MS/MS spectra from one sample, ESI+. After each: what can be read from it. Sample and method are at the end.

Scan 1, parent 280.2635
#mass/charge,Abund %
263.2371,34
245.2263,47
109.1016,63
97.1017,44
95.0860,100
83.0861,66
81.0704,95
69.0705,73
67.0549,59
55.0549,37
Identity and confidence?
Losses from the precursor: NH3 to 263.2371, H2O + NH3 to 245.2263. A weak lead: FA 18:2 amide, C18H33NO, [M+H]+. Confidence 0.66. Retention time: 10.5 min.

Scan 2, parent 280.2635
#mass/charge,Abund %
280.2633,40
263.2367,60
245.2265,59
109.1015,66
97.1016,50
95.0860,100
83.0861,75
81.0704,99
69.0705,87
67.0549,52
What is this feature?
Losses from the precursor: NH3 to 263.2367, H2O + NH3 to 245.2265. A weak lead: FA 18:2 amide, C18H33NO, [M+H]+. Confidence 0.66. Retention time: 10.6 min.

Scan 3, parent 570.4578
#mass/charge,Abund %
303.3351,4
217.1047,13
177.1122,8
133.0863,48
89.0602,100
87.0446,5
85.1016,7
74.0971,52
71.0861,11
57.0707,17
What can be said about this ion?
Ion formula probably C29H64NO9+. Likely class: Organooxygen compounds. Confidence 0.83. Retention time: 10.7 min.

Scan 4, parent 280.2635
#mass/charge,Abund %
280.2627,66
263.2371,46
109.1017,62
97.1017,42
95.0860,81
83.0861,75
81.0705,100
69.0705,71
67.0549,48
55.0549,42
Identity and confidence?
Losses from the precursor: NH3 to 263.2371. A weak lead: FA 18:2 amide, C18H33NO, [M+H]+. Confidence 0.66. Retention time: 10.7 min.

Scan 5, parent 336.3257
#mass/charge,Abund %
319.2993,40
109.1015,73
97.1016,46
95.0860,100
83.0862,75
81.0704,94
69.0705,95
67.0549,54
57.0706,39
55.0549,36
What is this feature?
Losses from the precursor: NH3 to 319.2993. A weak lead: FA 22:2 amide, C22H41NO, [M+H]+. Confidence 0.61. Retention time: 10.8 min.

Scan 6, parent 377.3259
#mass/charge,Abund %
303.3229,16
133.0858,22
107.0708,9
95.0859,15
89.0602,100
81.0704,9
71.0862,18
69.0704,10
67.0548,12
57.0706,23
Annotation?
Tentatively 2-[2-[2-(2-tridecoxyethoxy)ethoxy]ethoxy]ethanol, CCCCCCCCCCCCCOCCOCCOCCOCCO or a related isomer (C21H44O5, [M+H]+). Confidence 0.54. Retention time: 10.8 min.
Chance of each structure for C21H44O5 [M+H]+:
  0.54 2-[2-[2-(2-tridecoxyethoxy)ethoxy]ethoxy]ethanol, CCCCCCCCCCCCCOCCOCCOCCOCCO
  0.46 other

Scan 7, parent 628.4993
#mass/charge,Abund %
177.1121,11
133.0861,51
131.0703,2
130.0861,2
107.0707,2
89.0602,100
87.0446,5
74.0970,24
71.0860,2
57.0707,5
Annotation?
Ion formula probably C32H70NO10+. Likely class: Organooxygen compounds. Confidence 0.88. Retention time: 10.8 min.

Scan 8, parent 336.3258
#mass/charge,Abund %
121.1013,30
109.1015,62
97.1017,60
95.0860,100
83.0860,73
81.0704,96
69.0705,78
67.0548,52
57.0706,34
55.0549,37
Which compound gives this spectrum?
A weak lead: FA 22:2 amide, C22H41NO, [M+H]+. Confidence 0.61. Retention time: 10.9 min.

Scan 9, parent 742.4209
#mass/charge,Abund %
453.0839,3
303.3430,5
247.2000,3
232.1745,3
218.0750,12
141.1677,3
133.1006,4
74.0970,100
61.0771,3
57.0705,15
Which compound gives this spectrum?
Low-mass fragments fit 74.0970 C4H12N+, 57.0705 C4H9+. Retention time: 10.9 min.

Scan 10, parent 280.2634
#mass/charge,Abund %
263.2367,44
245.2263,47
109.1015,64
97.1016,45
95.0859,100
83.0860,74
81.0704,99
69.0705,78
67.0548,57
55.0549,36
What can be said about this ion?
Losses from the precursor: NH3 to 263.2367, H2O + NH3 to 245.2263. A weak lead: FA 18:2 amide, C18H33NO, [M+H]+. Confidence 0.66. Retention time: 10.9 min.

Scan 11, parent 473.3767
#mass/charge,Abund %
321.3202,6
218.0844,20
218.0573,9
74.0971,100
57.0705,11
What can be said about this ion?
Low-mass fragments fit 74.0971 C4H12N+, 57.0705 C4H9+. Retention time: 11.0 min.

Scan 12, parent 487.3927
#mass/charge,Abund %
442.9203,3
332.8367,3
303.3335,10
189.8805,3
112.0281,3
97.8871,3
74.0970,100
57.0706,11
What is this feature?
Low-mass fragments fit 74.0970 C4H12N+. Tentative formulas, best first: C27H55N2O3S+ (40% of fragment height). Retention time: 11.0 min.

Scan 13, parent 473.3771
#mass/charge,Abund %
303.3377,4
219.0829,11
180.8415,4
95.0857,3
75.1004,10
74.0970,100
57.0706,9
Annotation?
Low-mass fragments fit 74.0970 C4H12N+. Tentative formulas, best first: C26H53N2O3S+ (47% of fragment height). Retention time: 11.1 min.

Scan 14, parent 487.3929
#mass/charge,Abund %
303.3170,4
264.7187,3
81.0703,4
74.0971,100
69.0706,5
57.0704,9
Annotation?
Low-mass fragments fit 74.0971 C4H12N+, 57.0704 C4H9+. Tentative formulas, best first: C27H55N2O3S+ (72% of fragment height). Retention time: 11.1 min.

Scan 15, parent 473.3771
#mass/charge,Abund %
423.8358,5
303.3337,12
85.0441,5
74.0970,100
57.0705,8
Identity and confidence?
Low-mass fragments fit 74.0970 C4H12N+. Tentative formulas, best first: C26H53N2O3S+ (48% of fragment height). Retention time: 11.2 min.

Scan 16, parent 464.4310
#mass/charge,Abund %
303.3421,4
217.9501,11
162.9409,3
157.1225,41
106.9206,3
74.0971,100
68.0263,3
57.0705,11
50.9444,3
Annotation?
Low-mass fragments fit 157.1225 C9H17O2+, 74.0971 C4H12N+, 57.0705 C4H9+. Retention time: 11.2 min.

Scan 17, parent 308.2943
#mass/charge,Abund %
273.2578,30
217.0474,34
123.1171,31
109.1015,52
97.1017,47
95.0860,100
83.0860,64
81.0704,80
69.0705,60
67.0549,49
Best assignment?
Losses from the precursor: H2O + NH3 to 273.2578. Likely formula C20H37NO ([M+H]+, ion C20H38NO+). Confidence 0.75. Retention time: 11.2 min.

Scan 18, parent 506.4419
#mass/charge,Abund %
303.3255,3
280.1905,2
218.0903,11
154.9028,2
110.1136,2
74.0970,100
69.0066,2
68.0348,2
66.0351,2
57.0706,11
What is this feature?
Low-mass fragments fit 74.0970 C4H12N+. Tentative formulas, best first: C28H60NO6+ (37% of fragment height). Retention time: 11.2 min.

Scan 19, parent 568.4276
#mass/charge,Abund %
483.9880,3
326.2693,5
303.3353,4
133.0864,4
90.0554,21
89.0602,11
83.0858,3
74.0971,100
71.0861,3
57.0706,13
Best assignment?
Low-mass fragments fit 90.0554 C3H8NO2+, 89.0602 C4H9O2+, 74.0971 C4H12N+. Retention time: 11.4 min.

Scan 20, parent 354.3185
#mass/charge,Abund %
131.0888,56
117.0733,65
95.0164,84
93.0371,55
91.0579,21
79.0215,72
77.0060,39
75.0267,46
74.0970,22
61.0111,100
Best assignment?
Low-mass fragments fit 74.0970 C4H12N+. Retention time: 11.5 min.

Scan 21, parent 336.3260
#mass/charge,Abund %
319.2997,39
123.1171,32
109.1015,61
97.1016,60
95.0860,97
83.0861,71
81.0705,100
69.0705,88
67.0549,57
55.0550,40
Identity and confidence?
Losses from the precursor: NH3 to 319.2997. A weak lead: FA 22:2 amide, C22H41NO, [M+H]+. Confidence 0.61. Retention time: 11.5 min.

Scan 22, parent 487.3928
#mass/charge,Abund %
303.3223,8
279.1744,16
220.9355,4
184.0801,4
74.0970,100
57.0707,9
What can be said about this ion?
Low-mass fragments fit 74.0970 C4H12N+. Tentative formulas, best first: C27H55N2O3S+ (59% of fragment height). Retention time: 11.5 min.

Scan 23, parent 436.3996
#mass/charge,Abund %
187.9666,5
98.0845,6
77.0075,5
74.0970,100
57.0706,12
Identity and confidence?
Ion formula C24H54NO5+; adduct and structure open. Likely class: Organooxygen compounds. This scan alone may not settle the call. Confidence 0.97. Retention time: 11.6 min.

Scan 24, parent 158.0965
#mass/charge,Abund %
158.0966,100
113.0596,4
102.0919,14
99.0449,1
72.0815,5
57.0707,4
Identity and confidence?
Ion formula probably C11H12N+. May be an in-source fragment. Retention time: 11.6 min.

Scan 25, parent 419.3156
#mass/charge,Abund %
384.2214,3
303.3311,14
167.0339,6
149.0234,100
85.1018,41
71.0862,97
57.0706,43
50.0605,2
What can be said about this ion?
Likely formula C26H42O4 ([M+H]+, ion C26H43O4+). Confidence 0.98. Retention time: 11.6 min.
Chance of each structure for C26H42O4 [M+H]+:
  0.30 Diisononyl phthalate, CC(C)CCCCCCOC(=O)c1ccccc1C(=O)OCCCCCCC(C)C
  0.05 Bis(3,5,5-trimethylhexyl) phthalate, CC(CCOC(=O)c1ccccc1C(=O)OCCC(C)CC(C)(C)C)CC(C)(C)C
  0.03 bis(2,4-dimethylheptyl) benzene-1,2-dicarboxylate, CCCC(C)CC(C)COC(=O)c1ccccc1C(=O)OCC(C)CC(C)CCC
  0.62 other

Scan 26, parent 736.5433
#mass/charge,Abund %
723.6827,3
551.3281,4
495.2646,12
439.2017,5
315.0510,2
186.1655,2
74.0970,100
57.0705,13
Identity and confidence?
Low-mass fragments fit 74.0970 C4H12N+, 57.0705 C4H9+. Retention time: 11.7 min.

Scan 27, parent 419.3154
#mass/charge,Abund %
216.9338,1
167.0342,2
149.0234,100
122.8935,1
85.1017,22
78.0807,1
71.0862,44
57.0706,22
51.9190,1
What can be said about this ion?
Likely formula C26H42O4 ([M+H]+, ion C26H43O4+). Confidence 0.99. Retention time: 11.8 min.
Chance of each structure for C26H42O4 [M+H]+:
  0.30 Diisononyl phthalate, CC(C)CCCCCCOC(=O)c1ccccc1C(=O)OCCCCCCC(C)C
  0.05 Bis(3,5,5-trimethylhexyl) phthalate, CC(CCOC(=O)c1ccccc1C(=O)OCCC(C)CC(C)(C)C)CC(C)(C)C
  0.03 bis(2,4-dimethylheptyl) benzene-1,2-dicarboxylate, CCCC(C)CC(C)COC(=O)c1ccccc1C(=O)OCC(C)CC(C)CCC
  0.62 other

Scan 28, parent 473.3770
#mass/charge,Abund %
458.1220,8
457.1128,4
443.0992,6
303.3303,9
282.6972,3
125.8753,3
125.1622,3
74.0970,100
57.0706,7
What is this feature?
Low-mass fragments fit 74.0970 C4H12N+. Tentative formulas, best first: C26H53N2O3S+ (36% of fragment height). Retention time: 11.8 min.

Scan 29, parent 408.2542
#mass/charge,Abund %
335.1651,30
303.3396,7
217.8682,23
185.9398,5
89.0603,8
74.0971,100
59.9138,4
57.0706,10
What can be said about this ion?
Low-mass fragments fit 89.0603 C4H9O2+, 74.0971 C4H12N+. Tentative formulas, best first: C26H34NO3+ (55% of fragment height). Retention time: 11.9 min.

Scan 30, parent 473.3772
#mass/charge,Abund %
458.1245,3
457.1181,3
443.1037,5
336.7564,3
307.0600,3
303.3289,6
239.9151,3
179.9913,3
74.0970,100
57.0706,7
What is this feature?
Low-mass fragments fit 74.0970 C4H12N+. Tentative formulas, best first: C26H53N2O3S+ (36% of fragment height). Retention time: 11.9 min.

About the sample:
Source given for the study: environmental samples
Instrument: Q Exactive HF
Preparation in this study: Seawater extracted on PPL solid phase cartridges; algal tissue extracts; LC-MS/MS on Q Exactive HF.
Material: seawater dissolved organic matter
Water position: Benthos
Setting: kelp forest site 1
Extract: PPL solid phase extraction
Title: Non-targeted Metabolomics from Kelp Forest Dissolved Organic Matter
